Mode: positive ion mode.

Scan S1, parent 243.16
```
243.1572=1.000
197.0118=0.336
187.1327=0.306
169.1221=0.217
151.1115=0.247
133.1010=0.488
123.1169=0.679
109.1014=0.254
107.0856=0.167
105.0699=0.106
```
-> Low-mass fragments fit 169.1221 C10H17O2+, 151.1115 C10H15O+, 123.1169 C9H15+, 109.1014 C8H13+, 107.0856 C8H11+. It comes off at 5.3 min.

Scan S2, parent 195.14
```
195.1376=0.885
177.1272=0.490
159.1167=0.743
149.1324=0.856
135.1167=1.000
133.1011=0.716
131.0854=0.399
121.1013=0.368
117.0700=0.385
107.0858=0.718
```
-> Low-mass fragments fit 107.0858 C8H11+. It comes off at 5.4 min.

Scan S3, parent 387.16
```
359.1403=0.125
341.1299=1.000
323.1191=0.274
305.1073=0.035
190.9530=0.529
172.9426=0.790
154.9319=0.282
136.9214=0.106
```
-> No annotation. It comes off at 5.0 min.

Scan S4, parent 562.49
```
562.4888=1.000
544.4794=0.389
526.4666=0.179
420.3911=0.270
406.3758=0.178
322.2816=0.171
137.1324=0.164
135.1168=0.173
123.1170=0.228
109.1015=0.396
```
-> Low-mass fragments fit 137.1324 C10H17+, 135.1168 C10H15+, 123.1170 C9H15+, 109.1015 C8H13+. It comes off at 5.5 min.

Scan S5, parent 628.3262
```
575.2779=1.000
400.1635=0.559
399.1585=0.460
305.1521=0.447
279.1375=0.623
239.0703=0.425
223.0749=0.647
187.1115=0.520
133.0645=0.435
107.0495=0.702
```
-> Low-mass fragments fit 107.0495 C7H7O+. It comes off at 5.1 min.

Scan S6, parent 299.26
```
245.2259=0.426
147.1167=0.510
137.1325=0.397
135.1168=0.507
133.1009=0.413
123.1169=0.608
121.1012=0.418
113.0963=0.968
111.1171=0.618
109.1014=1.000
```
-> Low-mass fragments fit 137.1325 C10H17+, 123.1169 C9H15+, 113.0963 C7H13O+, 111.1171 C8H15+, 109.1014 C8H13+. It comes off at 6.0 min.

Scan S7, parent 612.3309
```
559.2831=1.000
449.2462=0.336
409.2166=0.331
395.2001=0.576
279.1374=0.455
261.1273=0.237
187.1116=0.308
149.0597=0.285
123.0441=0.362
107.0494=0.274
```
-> Low-mass fragments fit 123.0441 C7H7O2+, 107.0494 C7H7O+. It comes off at 5.2 min.

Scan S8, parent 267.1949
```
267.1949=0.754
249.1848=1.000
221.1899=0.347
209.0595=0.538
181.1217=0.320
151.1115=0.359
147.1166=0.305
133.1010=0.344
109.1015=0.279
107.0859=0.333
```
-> Low-mass fragments fit 151.1115 C10H15O+, 147.1166 C11H15+, 133.1010 C10H13+, 109.1015 C8H13+, 107.0859 C8H11+. It comes off at 4.5 min.

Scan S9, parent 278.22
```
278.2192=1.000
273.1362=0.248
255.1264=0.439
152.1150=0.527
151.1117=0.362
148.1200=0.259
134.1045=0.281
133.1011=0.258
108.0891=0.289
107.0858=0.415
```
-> Tentative composition C18H29O2+. The selected precursor is its M+1 isotope peak. It comes off at 5.5 min.

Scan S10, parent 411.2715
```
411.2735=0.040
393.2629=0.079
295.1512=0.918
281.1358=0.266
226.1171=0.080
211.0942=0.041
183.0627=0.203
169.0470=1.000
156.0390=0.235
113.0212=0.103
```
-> Unknown. It comes off at 5.4 min.

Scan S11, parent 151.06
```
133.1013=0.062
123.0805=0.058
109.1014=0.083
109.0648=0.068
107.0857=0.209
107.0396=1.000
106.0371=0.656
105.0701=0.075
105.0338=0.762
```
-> Unknown. It comes off at 4.9 min.

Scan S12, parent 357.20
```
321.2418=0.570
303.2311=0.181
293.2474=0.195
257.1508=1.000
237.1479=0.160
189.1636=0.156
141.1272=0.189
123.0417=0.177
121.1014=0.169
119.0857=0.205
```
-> Low-mass fragments fit 141.1272 C9H17O+, 119.0857 C9H11+. It comes off at 5.3 min.

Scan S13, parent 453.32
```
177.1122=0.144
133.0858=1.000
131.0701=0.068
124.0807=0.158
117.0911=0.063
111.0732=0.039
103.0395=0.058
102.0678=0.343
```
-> Low-mass fragments fit 133.0858 C6H13O3+, 131.0701 C6H11O3+, 117.0911 C6H13O2+, 103.0395 C4H7O3+. Possible markers: 133.0858 (polyethylene glycol unit). It comes off at 5.9 min.

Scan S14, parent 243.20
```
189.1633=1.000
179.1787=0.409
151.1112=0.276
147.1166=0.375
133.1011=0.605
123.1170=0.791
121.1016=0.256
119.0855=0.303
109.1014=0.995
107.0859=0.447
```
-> No confident match or formula. It comes off at 4.8 min.

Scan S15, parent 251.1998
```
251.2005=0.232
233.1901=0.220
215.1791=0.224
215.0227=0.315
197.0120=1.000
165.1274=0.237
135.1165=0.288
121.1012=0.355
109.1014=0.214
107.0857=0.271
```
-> Low-mass fragments fit 165.1274 C11H17O+, 135.1165 C10H15+, 109.1014 C8H13+, 107.0857 C8H11+. It comes off at 4.6 min.

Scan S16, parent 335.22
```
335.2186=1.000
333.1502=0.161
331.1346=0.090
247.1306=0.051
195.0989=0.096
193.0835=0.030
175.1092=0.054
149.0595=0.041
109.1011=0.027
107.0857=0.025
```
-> Low-mass fragments fit 109.1011 C8H13+, 107.0857 C8H11+. It comes off at 5.6 min.

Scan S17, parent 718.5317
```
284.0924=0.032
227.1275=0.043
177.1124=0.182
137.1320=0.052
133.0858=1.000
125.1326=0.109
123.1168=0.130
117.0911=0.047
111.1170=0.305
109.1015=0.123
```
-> Low-mass fragments fit 137.1320 C10H17+, 133.0858 C6H13O3+, 125.1326 C9H17+, 123.1168 C9H15+, 111.1170 C8H15+, 109.1015 C8H13+. Possible markers: 133.0858 (polyethylene glycol unit). It comes off at 4.6 min.

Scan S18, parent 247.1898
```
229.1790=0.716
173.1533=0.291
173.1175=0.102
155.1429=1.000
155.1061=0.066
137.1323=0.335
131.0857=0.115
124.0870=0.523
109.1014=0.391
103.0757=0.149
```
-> Low-mass fragments fit 173.1175 C9H17O3+, 155.1429 C10H19O+, 124.0870 C6H10N3+, 103.0757 C5H11O2+. It comes off at 4.6 min.

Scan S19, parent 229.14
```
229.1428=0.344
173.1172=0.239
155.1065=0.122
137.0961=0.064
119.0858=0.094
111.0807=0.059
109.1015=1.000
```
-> Low-mass fragments fit 155.1065 C9H15O2+. It comes off at 5.4 min.

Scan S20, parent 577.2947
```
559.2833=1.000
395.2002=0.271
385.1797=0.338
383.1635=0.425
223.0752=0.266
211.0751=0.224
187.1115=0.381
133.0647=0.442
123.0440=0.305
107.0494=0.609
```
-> Low-mass fragments fit 123.0440 C7H7O2+, 107.0494 C7H7O+. It comes off at 5.3 min.

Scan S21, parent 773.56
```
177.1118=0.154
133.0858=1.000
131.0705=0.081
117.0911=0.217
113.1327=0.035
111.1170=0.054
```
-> Low-mass fragments fit 133.0858 C6H13O3+, 131.0705 C6H11O3+, 117.0911 C6H13O2+, 111.1170 C8H15+. Possible markers: 133.0858 (polyethylene glycol unit). It comes off at 5.9 min.

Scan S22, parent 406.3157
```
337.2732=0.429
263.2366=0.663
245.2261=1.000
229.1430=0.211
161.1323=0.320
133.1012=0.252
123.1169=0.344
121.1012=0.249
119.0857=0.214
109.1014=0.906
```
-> Low-mass fragments fit 161.1323 C12H17+, 133.1012 C10H13+, 123.1169 C9H15+, 119.0857 C9H11+, 109.1014 C8H13+. It comes off at 5.4 min.

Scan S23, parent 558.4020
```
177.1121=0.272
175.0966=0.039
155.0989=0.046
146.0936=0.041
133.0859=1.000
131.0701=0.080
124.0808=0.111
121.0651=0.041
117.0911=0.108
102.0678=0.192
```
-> Low-mass fragments fit 133.0859 C6H13O3+, 131.0701 C6H11O3+, 117.0911 C6H13O2+. Possible markers: 133.0859 (polyethylene glycol unit). It comes off at 5.9 min.

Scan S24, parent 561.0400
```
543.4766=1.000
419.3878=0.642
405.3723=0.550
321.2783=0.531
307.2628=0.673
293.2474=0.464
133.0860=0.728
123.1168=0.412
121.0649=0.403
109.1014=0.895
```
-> Low-mass fragments fit 133.0860 C6H13O3+, 123.1168 C9H15+, 121.0649 C8H9O+, 109.1014 C8H13+. Possible markers: 133.0860 (polyethylene glycol unit). It comes off at 5.6 min.

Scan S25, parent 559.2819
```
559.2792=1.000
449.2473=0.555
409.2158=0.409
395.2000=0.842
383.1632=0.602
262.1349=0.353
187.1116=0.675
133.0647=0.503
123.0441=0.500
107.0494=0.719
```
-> Low-mass fragments fit 123.0441 C7H7O2+, 107.0494 C7H7O+. It comes off at 5.3 min.

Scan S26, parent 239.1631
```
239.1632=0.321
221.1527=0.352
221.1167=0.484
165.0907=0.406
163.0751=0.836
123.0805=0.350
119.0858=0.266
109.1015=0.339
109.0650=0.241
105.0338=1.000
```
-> Low-mass fragments fit 123.0805 C8H11O+, 119.0858 C9H11+, 109.1015 C8H13+, 109.0650 C7H9O+. It comes off at 4.6 min.

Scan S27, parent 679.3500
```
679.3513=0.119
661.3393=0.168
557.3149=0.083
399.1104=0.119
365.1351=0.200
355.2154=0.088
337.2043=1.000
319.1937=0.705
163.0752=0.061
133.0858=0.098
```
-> Low-mass fragments fit 133.0858 C6H13O3+. It comes off at 5.6 min.

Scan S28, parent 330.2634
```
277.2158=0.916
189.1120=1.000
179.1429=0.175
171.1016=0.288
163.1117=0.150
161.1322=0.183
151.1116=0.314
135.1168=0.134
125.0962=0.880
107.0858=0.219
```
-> Low-mass fragments fit 171.1016 C9H15O3+, 125.0962 C8H13O+, 107.0858 C8H11+. It comes off at 4.5 min.

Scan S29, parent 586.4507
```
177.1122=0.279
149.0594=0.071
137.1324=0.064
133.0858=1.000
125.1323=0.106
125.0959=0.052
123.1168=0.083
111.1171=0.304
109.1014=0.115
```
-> Low-mass fragments fit 137.1324 C10H17+, 133.0858 C6H13O3+, 125.1323 C9H17+, 125.0959 C8H13O+, 123.1168 C9H15+, 111.1171 C8H15+, 109.1014 C8H13+. Possible markers: 133.0858 (polyethylene glycol unit). It comes off at 4.6 min.

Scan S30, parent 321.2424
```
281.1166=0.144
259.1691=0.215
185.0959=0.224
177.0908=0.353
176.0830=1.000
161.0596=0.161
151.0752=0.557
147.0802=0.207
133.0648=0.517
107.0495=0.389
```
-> Low-mass fragments fit 107.0495 C7H7O+. It comes off at 4.7 min.

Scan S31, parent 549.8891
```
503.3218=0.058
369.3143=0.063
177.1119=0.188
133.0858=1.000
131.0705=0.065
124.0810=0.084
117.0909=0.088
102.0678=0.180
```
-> Low-mass fragments fit 133.0858 C6H13O3+, 131.0705 C6H11O3+, 117.0909 C6H13O2+. Possible markers: 133.0858 (polyethylene glycol unit). It comes off at 5.9 min.

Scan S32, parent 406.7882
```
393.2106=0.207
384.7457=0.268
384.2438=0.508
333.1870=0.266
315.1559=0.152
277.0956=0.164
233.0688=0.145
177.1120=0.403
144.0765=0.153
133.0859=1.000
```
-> Low-mass fragments fit 144.0765 C5H10N3O2+, 133.0859 C6H13O3+. Possible markers: 133.0859 (polyethylene glycol unit). It comes off at 6.0 min.

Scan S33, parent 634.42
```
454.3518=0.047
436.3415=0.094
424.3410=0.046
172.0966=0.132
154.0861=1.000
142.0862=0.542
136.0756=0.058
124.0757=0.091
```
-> Low-mass fragments fit 172.0966 C8H14NO3+, 154.0861 C8H12NO2+, 142.0862 C7H12NO2+, 136.0756 C8H10NO+, 124.0757 C7H10NO+. It comes off at 5.5 min.

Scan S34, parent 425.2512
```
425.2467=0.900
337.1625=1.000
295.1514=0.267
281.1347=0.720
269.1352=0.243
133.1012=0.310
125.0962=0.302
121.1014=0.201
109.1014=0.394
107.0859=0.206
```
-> Low-mass fragments fit 133.1012 C10H13+, 125.0962 C8H13O+, 109.1014 C8H13+, 107.0859 C8H11+. It comes off at 4.6 min.

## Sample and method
Organisms in the study include: Homo sapiens, Felis catus
MS platform: qExactive
This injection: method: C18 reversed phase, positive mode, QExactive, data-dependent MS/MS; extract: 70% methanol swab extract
Title: Fermentation Festival Samples GNPS
Accession: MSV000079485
